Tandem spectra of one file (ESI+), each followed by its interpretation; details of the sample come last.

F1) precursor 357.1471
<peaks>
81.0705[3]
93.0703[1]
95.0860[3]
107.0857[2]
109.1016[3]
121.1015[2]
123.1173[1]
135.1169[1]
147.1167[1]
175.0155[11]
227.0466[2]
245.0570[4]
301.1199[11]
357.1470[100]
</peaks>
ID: Small ions: 147.1167 C11H15+, 135.1169 C10H15+, 123.1173 C9H15+, 109.1016 C8H13+, 107.0857 C8H11+, 95.0860 C7H11+, 93.0703 C7H9+, 81.0705 C6H9+. No confident formula. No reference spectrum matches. RT = 9.9 min

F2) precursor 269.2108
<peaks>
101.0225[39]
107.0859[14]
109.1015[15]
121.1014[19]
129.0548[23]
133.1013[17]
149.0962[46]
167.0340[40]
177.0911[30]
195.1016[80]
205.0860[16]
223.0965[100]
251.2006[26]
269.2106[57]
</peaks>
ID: Ion formula probably C16H29O3+. Much of the strong signal is not assigned to this ion. RT = 10.1 min

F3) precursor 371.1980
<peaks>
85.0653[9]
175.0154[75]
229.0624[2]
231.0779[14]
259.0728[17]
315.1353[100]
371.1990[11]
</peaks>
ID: Ion formula probably C21H27N2O4+. This scan alone may not settle the call. (p = 0.68). RT = 10.1 min.
Annotated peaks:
371.1990 C21H27N2O4+ precursor
315.1353 C17H19N2O4+
259.0728 C13H11N2O4+
231.0779 C12H11N2O3+
85.0653 C5H9O+

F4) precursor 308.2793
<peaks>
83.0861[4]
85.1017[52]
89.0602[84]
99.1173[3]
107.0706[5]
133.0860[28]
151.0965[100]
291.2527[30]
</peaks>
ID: Tentatively 2-[2-(2-decoxyethoxy)ethoxy]ethanol, CCCCCCCCCCOCCOCCOCCO or a related isomer (C16H34O4, [M+NH4]+). Likely class: Organooxygen compounds. (p = 0.56). RT = 10.1 min.
Annotated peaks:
151.0965 C6H15O4+
107.0706 C4H11O3+
85.1017 C6H13+
Ranked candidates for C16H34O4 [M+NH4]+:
2-[2-(2-decoxyethoxy)ethoxy]ethanol, CCCCCCCCCCOCCOCCOCCO (0.56)
2-[2-[2-(8-methylnonoxy)ethoxy]ethoxy]ethanol, CC(C)CCCCCCCOCCOCCOCCO (0.11)
other (0.33)

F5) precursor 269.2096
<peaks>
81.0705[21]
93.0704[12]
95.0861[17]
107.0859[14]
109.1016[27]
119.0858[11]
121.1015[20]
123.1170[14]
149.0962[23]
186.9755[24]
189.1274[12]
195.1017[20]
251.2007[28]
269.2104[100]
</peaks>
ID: Losses from the precursor: H2O to 251.2007. Small ions: 123.1170 C9H15+, 109.1016 C8H13+, 107.0859 C8H11+. No confident formula. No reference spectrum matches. RT = 10.1 min

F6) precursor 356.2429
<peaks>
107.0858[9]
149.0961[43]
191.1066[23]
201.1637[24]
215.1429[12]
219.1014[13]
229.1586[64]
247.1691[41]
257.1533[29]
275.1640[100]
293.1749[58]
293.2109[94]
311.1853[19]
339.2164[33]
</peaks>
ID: Likely formula C19H30O5 ([M+NH4]+, ion C19H34NO5+). RT = 10.2 min

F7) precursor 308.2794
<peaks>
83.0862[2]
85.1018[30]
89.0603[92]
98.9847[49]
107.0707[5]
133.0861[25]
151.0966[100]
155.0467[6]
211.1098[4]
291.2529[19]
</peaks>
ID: Tentatively 2-[2-(2-decoxyethoxy)ethoxy]ethanol, CCCCCCCCCCOCCOCCOCCO or a related isomer (C16H34O4, [M+NH4]+). Likely class: Organooxygen compounds. (p = 0.55). RT = 10.2 min.
Annotated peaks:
291.2529 C16H35O4+
151.0966 C6H15O4+
107.0707 C4H11O3+
85.1018 C6H13+
Ranked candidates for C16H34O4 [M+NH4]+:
2-[2-(2-decoxyethoxy)ethoxy]ethanol, CCCCCCCCCCOCCOCCOCCO (0.55)
2-[2-[2-(8-methylnonoxy)ethoxy]ethoxy]ethanol, CC(C)CCCCCCCOCCOCCOCCO (0.11)
other (0.34)

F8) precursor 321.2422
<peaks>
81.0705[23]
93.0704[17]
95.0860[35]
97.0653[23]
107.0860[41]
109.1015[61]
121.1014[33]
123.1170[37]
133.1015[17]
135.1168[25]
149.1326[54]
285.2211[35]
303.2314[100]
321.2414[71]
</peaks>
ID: Losses from the precursor: H2O to 303.2314, 2 H2O to 285.2211. Small ions: 149.1326 C11H17+, 135.1168 C10H15+, 133.1015 C10H13+, 123.1170 C9H15+, 109.1015 C8H13+, 107.0860 C8H11+, 97.0653 C6H9O+, 95.0860 C7H11+, 93.0704 C7H9+, 81.0705 C6H9+. No confident formula. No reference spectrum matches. RT = 10.3 min

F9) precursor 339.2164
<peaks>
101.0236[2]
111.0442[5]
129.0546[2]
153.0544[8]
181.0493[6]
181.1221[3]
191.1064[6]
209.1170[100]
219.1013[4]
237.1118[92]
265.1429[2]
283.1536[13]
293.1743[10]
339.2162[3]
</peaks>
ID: Likely formula C19H30O5 ([M+H]+, ion C19H31O5+). RT = 10.3 min

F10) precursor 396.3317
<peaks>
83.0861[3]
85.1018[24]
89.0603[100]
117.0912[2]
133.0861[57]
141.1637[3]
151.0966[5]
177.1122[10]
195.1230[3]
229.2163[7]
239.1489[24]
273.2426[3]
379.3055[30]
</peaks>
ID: Tentatively 2-[2-[2-[2-(2-decoxyethoxy)ethoxy]ethoxy]ethoxy]ethanol, CCCCCCCCCCOCCOCCOCCOCCOCCO or a related isomer (C20H42O6, [M+NH4]+). Likely class: Organooxygen compounds. (p = 0.52). RT = 10.3 min.
Annotated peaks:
379.3055 C20H43O6+
239.1489 C10H23O6+
177.1122 C8H17O4+
151.0966 C6H15O4+
133.0861 C6H13O3+
89.0603 C4H9O2+
85.1018 C6H13+
Ranked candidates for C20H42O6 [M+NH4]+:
2-[2-[2-[2-(2-decoxyethoxy)ethoxy]ethoxy]ethoxy]ethanol, CCCCCCCCCCOCCOCCOCCOCCOCCO (0.52)
CCCCC(C)CCCCOCCOCCOCCOCCOCCO (0.06)
CCCCCCC(C)CCOCCOCCOCCOCCOCCO (0.05)
CC(C)CCCCCCCOCCOCCOCCOCCOCCO (0.04)
CCCCCC(C)CCCOCCOCCOCCOCCOCCO (0.04)
other (0.29)

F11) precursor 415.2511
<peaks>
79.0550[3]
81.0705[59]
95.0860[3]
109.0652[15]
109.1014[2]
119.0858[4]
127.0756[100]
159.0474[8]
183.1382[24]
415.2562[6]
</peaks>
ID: Candidate ion formulas, none certain: C22H39O5S+, score 0.84. Top candidate: [M+H]+ of C22H38O5S. Assuming C22H39O5S+: assigned ions: 183.1382 C11H19O2+, 159.0474 C7H11O2S+, 127.0756 C7H11O2+, 119.0858 C9H11+, 109.0652 C7H9O+, 81.0705 C6H9+. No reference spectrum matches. RT = 10.4 min

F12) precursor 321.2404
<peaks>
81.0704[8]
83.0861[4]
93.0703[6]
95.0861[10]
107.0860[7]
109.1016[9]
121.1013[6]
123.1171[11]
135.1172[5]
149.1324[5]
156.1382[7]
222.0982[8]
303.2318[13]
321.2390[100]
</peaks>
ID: Losses from the precursor: H2O to 303.2318. Small ions: 156.1382 C9H18NO+, 149.1324 C11H17+, 123.1171 C9H15+, 109.1016 C8H13+, 107.0860 C8H11+, 95.0861 C7H11+, 93.0703 C7H9+, 83.0861 C6H11+, 81.0704 C6H9+. No confident formula. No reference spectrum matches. RT = 10.5 min

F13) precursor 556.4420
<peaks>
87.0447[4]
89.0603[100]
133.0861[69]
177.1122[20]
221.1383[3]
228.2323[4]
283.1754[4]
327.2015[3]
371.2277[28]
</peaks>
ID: [M+NH4]+ of C28H58O9; probably Octaethylene glycol monododecyl ether, CCCCCCCCCCCCOCCOCCOCCOCCOCCOCCOCCOCCO or a near isomer. Likely class: Organooxygen compounds. (p = 0.75). RT = 10.7 min.
Annotated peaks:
371.2277 C16H35O9+
177.1122 C8H17O4+
133.0861 C6H13O3+
89.0603 C4H9O2+
87.0447 C4H7O2+
Ranked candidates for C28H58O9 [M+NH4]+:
Octaethylene glycol monododecyl ether, CCCCCCCCCCCCOCCOCCOCCOCCOCCOCCOCCOCCO (0.75)
other (0.25)

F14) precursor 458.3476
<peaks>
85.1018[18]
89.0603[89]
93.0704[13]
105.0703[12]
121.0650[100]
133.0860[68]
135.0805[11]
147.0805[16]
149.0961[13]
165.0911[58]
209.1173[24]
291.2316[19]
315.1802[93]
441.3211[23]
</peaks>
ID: Tentatively CCCCCCCCCc1ccc(OCCOCCOCCOCCOCCO)cc1 or a related isomer (C25H44O6, [M+NH4]+). Likely class: Benzene and substituted derivatives. (p = 0.51). RT = 10.7 min.
Annotated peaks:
441.3211 C25H45O6+
315.1802 C16H27O6+
209.1173 C12H17O3+
165.0911 C10H13O2+
149.0961 C10H13O+
147.0805 C10H11O+
135.0805 C9H11O+
121.0650 C8H9O+
105.0703 C8H9+
93.0704 C7H9+
85.1018 C6H13+
Ranked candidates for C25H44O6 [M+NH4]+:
CCCCCCC(C)(C)c1ccc(OCCOCCOCCOCCOCCO)cc1 (0.28)
CCCCCCCCCc1ccc(OCCOCCOCCOCCOCCO)cc1 (0.14)
other (0.58)

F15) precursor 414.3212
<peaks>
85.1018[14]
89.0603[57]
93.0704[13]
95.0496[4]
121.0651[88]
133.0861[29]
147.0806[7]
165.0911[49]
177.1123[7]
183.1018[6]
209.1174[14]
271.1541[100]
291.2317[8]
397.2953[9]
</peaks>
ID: Likely formula C23H40O5 ([M+NH4]+, ion C23H44NO5+). (p = 1.00). RT = 10.8 min.
Annotated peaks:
397.2953 C23H41O5+
271.1541 C14H23O5+
209.1174 C12H17O3+
183.1018 C10H15O3+
165.0911 C10H13O2+
147.0806 C10H11O+
121.0651 C8H9O+
95.0496 C6H7O+
93.0704 C7H9+
85.1018 C6H13+
Ranked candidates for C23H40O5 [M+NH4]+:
CCCCCCC(C)(C)c1ccc(OCCOCCOCCOCCO)cc1 (0.30)
other (0.70)

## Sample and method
Species named by the depositors: Lingulodinium
Mass spectrometer: Q Exactive
Study design: Environmental metabolomics of seawater dissolved organic matter and sea spray aerosol collected during a spring dinoflagellate red tide at a coastal pier. Samples were taken on successive days to follow changes over the bloom.
Run details: method: positive mode; material: sea spray aerosol (PPL extracted); setting: coastal pier, red tide bloom
Project: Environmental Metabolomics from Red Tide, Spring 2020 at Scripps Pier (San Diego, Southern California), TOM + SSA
